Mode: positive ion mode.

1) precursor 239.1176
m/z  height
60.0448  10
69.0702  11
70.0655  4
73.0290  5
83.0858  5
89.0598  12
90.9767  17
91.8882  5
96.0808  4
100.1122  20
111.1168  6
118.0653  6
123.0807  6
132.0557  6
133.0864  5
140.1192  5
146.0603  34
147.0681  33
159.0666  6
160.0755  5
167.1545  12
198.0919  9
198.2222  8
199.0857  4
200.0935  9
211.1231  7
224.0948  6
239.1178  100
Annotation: Tentative composition C15H15N2O+. A better scan would help confirm this. It comes off at 449 s.

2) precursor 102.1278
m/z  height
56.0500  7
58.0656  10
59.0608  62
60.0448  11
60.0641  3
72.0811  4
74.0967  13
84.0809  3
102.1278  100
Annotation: Composition C6H16N+; not identified further. It comes off at 456 s.

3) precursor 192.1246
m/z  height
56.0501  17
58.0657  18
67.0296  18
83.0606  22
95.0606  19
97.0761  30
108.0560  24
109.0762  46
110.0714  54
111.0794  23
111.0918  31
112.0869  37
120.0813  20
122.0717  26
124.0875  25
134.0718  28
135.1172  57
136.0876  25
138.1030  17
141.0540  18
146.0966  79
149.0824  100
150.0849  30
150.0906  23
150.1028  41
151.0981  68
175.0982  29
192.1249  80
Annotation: Tentative composition C9H14N5+. Confidence 0.59. It comes off at 448 s.

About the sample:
Source: Enterococcus faecalis
Instrument: Q Exactive
Preparation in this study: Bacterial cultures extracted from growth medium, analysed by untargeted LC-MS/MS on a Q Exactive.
Sample metadata: time: 72 h; material: bacterial culture; strain: G000007785 | Enterococcus faecalis TX0104; treatment: bile acids added
Dataset: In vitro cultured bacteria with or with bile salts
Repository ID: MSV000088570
